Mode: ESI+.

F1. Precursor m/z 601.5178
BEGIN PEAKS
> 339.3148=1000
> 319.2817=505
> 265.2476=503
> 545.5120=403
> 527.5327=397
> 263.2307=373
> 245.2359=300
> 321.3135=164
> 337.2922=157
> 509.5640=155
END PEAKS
Best ion formula, uncertain: C39H69O4+. A better scan would help confirm this. Some main peaks are unassigned, so the spectrum may be mixed. tR 27.8 min.

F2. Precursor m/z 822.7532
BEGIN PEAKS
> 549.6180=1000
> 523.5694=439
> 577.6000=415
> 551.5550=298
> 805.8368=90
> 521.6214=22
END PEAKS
Best ion formula, uncertain: C51H100NO6+. A better scan would help confirm this. tR 27.7 min.

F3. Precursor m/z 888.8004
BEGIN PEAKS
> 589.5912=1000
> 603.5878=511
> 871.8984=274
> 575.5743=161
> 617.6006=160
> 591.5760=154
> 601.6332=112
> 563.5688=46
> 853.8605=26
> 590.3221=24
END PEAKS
Ion formula C56H106NO6+; adduct and structure open. A better scan would help confirm this. tR 28.0 min.

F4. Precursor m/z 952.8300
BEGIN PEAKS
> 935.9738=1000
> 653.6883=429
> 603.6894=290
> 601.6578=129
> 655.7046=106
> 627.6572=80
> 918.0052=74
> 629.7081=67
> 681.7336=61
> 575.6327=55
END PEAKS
Best ion formula, uncertain: C61H110NO6+. A better scan would help confirm this. Some main peaks are unassigned, so the spectrum may be mixed. tR 28.0 min.

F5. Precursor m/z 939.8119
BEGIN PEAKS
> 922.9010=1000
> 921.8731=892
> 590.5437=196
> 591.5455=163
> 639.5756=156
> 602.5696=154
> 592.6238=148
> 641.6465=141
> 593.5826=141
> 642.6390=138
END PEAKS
Best ion formula, uncertain: C59H107N2O6+. Another ion of the same compound would help confirm this. tR 27.7 min.

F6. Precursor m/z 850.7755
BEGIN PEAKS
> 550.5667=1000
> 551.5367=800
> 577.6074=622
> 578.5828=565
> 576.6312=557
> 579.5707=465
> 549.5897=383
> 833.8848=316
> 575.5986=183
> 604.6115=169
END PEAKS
Best ion formula, uncertain: C53H102NO6+. What was isolated is the M+2 isotope of that ion. tR 27.7 min.

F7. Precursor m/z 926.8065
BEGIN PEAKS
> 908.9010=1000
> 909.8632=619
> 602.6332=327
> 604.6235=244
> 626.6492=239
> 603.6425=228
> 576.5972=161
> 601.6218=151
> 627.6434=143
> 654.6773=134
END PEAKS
Ion formula C59H106NO6+; adduct and structure open. What was isolated is the M+2 isotope of that ion. tR 27.7 min.

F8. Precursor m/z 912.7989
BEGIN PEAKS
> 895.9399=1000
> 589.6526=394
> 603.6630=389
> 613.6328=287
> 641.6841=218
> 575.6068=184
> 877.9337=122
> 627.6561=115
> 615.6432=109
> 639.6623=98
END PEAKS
Ion formula C58H106NO6+; adduct and structure open. A better scan would help confirm this. tR 27.8 min.

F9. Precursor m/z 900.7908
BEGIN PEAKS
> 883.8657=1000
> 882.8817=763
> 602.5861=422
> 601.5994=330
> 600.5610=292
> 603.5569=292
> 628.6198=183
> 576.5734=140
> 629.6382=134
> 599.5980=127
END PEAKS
Best ion formula, uncertain: C57H104NO6+. What was isolated is the M+2 isotope of that ion. tR 27.5 min.

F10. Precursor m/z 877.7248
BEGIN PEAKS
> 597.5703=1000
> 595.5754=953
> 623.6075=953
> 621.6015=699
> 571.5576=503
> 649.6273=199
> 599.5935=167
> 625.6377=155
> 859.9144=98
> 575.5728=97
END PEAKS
Ion formula C55H98NaO6+; adduct and structure open. A better scan would help confirm this. tR 27.5 min.

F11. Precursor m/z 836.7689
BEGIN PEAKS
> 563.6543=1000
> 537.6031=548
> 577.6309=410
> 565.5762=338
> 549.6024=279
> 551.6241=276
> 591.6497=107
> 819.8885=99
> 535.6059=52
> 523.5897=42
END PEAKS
Best ion formula, uncertain: C52H102NO6+. A better scan would help confirm this. tR 28.0 min.

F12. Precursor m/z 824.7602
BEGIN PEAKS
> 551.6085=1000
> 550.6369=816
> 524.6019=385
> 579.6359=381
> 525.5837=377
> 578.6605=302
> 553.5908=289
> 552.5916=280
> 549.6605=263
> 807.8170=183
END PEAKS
Best ion formula, uncertain: C51H100NO6+. What was isolated is the M+2 isotope of that ion. tR 27.8 min.

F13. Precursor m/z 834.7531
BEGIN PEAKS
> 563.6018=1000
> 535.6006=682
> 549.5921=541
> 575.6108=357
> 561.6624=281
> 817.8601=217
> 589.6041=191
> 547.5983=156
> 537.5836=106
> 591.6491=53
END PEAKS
Ion formula C52H100NO6+; adduct and structure open. A better scan would help confirm this. tR 27.5 min.

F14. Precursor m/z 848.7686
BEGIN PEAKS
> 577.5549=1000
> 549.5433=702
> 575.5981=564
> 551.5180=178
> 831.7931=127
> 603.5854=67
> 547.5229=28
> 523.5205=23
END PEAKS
Ion formula C53H102NO6+; adduct and structure open. A better scan would help confirm this. tR 27.9 min.

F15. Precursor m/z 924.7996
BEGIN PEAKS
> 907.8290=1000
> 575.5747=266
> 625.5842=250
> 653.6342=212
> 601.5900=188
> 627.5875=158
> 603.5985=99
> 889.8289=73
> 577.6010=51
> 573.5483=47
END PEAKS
Best ion formula, uncertain: C59H106NO6+. tR 27.6 min.

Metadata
Source: Homo sapiens
MS platform: LTQ Orbitrap Velos
Study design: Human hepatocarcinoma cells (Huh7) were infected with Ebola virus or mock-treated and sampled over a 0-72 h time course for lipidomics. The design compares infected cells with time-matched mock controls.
Run details: extract: chloroform/methanol lipid phase (MPLEx); time: 72 h; method: lipidomics LC-MS/MS positive mode, LTQ Orbitrap Velos; treatment: Ebola virus infection; material: hepatocarcinoma cell line cells
Title: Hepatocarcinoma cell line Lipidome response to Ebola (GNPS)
